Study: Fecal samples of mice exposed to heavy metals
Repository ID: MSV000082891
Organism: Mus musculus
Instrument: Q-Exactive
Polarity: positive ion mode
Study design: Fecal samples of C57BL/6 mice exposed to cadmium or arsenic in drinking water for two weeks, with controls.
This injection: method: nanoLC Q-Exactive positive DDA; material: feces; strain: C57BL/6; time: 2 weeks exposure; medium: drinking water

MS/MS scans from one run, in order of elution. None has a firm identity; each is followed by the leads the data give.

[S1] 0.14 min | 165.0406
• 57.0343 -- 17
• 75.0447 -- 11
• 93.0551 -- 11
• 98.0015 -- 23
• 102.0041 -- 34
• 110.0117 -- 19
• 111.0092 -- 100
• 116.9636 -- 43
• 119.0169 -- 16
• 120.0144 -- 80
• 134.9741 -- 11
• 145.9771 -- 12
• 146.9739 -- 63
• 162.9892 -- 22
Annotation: Losses from the precursor: 3 H2O to 111.0092. By mass alone: 93.0551 C3H9O3+, 75.0447 C3H7O2+, 57.0343 C3H5O+.

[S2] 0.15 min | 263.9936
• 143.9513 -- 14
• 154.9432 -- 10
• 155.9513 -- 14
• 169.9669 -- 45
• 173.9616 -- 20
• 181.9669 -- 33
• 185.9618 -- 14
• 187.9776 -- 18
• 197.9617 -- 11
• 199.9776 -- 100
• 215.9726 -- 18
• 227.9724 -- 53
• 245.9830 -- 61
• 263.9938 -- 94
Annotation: Likely inorganic or metal-containing ion.

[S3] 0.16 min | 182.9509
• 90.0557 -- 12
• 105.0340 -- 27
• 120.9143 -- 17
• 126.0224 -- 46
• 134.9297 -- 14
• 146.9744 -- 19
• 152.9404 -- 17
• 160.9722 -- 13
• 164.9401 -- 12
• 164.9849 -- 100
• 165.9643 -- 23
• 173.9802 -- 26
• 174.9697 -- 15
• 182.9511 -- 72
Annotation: Likely inorganic or metal-containing ion.

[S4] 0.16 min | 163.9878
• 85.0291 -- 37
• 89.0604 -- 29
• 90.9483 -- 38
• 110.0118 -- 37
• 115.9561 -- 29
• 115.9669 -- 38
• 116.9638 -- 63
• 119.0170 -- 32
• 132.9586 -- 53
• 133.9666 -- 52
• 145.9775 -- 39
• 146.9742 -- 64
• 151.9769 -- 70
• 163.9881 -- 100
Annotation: Probably not a sample metabolite as such: iron adduct ion, FeC2H8N2O3+.

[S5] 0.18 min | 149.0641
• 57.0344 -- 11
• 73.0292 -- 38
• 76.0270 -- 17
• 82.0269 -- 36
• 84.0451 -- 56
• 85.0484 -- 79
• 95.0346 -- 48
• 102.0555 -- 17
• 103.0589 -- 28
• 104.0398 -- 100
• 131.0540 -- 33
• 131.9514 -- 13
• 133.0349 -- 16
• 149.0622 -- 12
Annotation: Ion formula C5H10NO4+; adduct and structure open. What was isolated is the M+1 isotope of that ion.

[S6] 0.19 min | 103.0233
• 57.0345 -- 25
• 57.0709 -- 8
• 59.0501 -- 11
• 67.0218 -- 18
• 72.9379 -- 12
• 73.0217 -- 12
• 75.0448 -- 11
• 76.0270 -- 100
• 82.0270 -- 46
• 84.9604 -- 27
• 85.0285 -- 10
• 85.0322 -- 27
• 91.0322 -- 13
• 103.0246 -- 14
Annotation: By mass alone: 57.0345 C3H5O+.

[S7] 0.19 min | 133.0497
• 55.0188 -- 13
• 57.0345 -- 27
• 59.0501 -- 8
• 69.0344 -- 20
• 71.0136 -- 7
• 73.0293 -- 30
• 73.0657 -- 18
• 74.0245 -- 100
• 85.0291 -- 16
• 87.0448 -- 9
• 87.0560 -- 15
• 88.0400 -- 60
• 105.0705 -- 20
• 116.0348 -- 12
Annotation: Ion formula C5H9O4+; adduct and structure open. Much of the strong signal is not assigned to this ion.

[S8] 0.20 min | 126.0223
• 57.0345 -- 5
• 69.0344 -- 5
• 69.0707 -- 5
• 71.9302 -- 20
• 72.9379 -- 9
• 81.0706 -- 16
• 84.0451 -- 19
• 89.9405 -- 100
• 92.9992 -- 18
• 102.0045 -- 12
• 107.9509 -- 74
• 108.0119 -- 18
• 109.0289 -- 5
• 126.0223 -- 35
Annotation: Ion formula probably C2H8NO3S+. The call may need more than this one scan. Much of the strong signal is not assigned to this ion.

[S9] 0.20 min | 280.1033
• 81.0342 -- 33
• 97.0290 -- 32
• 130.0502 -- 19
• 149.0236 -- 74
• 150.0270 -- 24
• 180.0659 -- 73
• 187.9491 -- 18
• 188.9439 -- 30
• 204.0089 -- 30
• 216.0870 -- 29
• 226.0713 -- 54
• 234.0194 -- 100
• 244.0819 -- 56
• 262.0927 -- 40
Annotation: Ion C10H18NO8+, likely [M+H]+ of C10H17NO8; structure open.
Assigned peaks: 81.0342 C5H5O+ | 97.0290 C5H5O2+ | 130.0502 C5H8NO3+ | 149.0236 C8H5O3+ | 180.0659 C9H10NO3+ | 216.0870 C9H14NO5+ (CH2O2 + H2O lost) | 226.0713 C10H12NO5+ (3 H2O lost) | 244.0819 C10H14NO6+ (2 H2O lost) | 262.0927 C10H16NO7+ (H2O lost)
Chance of each structure for C10H17NO8 [M+H]+: O=C(O)CCC(NCC(=O)C(O)C(O)CO)C(=O)O (in silico) (5%) | NC(CCC(=O)O)C(=O)OCC1OC(O)C(O)C1O (3%) | O=C(O)CCC(NCC1(O)OCC(O)C1O)C(=O)O (in silico) (3%) | not listed (89%)

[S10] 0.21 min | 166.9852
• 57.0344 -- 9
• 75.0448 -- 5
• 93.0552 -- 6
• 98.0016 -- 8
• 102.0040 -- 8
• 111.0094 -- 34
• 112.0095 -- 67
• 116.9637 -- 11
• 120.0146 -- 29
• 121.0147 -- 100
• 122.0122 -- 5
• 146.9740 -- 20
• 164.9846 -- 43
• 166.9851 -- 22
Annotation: Unassigned.

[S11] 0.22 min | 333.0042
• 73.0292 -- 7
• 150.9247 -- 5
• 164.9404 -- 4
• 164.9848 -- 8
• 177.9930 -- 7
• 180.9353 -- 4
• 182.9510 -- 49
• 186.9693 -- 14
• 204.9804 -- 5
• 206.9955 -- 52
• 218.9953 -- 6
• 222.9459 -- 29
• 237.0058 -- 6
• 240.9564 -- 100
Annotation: Likely inorganic or metal-containing ion.

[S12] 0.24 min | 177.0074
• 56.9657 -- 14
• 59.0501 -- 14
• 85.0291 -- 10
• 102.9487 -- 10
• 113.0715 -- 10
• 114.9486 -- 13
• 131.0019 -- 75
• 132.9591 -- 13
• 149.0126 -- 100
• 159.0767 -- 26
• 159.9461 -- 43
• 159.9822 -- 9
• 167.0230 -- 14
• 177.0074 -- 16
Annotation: Losses from the precursor: CO to 149.0126, CH2O2 to 131.0019. By mass alone: 85.0291 C4H5O2+.

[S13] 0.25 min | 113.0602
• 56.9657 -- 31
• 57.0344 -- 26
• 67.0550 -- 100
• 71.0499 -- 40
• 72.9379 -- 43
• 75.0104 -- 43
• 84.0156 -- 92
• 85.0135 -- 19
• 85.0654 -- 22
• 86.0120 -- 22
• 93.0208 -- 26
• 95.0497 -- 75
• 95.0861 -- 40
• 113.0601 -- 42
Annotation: Ion C6H9O2+, likely [M+H]+ of C6H8O2; structure open. Much of the strong signal is not assigned to this ion.

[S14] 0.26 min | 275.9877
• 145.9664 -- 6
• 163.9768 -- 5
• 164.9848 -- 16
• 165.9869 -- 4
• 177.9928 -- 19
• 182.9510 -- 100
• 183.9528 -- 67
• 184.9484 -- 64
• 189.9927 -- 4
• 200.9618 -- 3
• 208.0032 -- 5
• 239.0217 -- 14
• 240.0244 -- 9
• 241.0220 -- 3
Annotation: Likely inorganic or metal-containing ion.

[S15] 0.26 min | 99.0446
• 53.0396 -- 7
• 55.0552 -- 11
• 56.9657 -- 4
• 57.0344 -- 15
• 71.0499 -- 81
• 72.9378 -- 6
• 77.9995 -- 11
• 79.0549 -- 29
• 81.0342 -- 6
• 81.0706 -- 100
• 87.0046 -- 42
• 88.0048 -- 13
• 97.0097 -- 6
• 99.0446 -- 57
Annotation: Ion formula probably C5H7O2+.

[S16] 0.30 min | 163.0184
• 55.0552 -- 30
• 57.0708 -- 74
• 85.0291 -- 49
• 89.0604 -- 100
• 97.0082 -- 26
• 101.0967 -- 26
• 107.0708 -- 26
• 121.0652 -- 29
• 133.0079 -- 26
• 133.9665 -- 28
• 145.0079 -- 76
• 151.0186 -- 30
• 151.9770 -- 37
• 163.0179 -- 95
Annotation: Losses from the precursor: H2O to 145.0079, CH2O to 133.0079. By mass alone: 85.0291 C4H5O2+, 55.0552 C4H7+.

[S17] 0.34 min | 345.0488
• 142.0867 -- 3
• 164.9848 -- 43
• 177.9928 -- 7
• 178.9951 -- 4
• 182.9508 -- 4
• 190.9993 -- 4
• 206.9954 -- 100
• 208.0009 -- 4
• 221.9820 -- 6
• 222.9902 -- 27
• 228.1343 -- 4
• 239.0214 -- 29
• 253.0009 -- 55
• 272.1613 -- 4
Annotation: Ranked ion formulas (unconfirmed): C12H14N2O8P+ 0.46. Losses from the precursor: C6H12O6 to 164.9848.

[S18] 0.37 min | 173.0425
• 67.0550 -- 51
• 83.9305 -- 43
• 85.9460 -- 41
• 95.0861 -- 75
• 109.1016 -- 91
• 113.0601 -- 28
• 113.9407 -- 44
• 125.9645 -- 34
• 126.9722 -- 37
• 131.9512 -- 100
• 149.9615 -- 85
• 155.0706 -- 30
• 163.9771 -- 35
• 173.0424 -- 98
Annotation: Not annotated.

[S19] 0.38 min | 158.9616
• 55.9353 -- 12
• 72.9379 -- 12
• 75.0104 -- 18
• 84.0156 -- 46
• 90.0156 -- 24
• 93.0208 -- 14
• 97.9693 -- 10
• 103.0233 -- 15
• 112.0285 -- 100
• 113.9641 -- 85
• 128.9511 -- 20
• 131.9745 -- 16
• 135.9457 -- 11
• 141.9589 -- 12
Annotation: Probably not a sample metabolite as such: iron adduct ion, FeC3H5NO3+.

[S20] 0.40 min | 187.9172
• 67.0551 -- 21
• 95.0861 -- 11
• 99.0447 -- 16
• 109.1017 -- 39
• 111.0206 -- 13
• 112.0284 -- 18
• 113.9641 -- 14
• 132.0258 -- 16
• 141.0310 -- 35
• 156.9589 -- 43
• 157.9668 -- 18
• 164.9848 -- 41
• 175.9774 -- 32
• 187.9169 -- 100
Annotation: Unknown.

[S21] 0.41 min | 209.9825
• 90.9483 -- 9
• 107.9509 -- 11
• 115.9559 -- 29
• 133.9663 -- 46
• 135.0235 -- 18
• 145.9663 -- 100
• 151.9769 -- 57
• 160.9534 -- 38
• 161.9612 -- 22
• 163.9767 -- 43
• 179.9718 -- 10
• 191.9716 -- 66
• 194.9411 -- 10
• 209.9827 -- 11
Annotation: Likely inorganic or metal-containing ion.

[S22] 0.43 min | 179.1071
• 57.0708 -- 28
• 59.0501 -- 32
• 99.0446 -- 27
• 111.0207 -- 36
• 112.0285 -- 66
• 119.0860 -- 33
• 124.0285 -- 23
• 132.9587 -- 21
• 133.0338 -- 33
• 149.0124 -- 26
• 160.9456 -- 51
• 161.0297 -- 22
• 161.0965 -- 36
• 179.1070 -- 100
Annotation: Ion C11H15O2+, likely [M+H]+ of C11H14O2; structure open.

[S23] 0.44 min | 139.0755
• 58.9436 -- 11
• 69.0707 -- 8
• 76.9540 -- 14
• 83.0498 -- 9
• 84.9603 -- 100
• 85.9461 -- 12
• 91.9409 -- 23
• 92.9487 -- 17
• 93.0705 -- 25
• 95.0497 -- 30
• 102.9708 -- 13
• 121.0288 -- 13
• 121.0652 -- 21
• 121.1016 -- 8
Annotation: Ion C8H11O2+, likely [M+H]+ of C8H10O2; structure open. Much of the strong signal is not assigned to this ion.

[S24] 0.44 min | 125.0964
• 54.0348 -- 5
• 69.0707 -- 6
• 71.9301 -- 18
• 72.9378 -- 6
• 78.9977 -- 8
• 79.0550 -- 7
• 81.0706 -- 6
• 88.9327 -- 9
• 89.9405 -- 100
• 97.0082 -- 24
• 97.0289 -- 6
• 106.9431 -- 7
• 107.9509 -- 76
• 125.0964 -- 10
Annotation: Ion formula C8H13O+; adduct and structure open. Another ion of the same compound would help confirm this. Much of the strong signal is not assigned to this ion.

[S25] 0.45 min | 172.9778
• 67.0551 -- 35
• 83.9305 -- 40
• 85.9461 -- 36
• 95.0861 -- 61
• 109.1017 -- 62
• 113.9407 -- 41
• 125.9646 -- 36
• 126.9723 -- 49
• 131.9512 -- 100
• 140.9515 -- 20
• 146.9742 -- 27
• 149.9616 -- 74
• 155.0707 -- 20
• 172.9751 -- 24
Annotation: Losses from the precursor: CH4O to 140.9515, CH2O2 to 126.9723.

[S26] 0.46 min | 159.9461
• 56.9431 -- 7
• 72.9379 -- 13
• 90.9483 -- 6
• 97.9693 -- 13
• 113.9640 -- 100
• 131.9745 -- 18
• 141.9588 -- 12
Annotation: Likely inorganic or metal-containing ion.

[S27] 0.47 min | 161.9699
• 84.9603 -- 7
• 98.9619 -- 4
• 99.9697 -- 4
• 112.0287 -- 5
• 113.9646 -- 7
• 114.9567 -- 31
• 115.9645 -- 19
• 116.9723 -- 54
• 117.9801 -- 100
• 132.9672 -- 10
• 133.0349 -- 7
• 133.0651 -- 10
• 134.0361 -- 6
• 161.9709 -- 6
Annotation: Likely inorganic or metal-containing ion.

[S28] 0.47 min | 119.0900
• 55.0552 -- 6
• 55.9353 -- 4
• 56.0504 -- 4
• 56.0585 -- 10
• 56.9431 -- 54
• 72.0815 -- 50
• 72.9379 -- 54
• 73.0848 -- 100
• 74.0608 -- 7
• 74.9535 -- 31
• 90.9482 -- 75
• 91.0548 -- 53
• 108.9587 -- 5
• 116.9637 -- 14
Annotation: Ion formula probably C5H12NO2+. What was isolated is the M+1 isotope of that ion.

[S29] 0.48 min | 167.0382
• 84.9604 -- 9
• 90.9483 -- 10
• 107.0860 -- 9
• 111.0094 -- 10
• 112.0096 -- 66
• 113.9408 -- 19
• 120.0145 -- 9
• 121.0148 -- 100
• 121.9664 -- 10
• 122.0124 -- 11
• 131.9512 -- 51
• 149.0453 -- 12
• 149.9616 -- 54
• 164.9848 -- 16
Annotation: Unassigned.
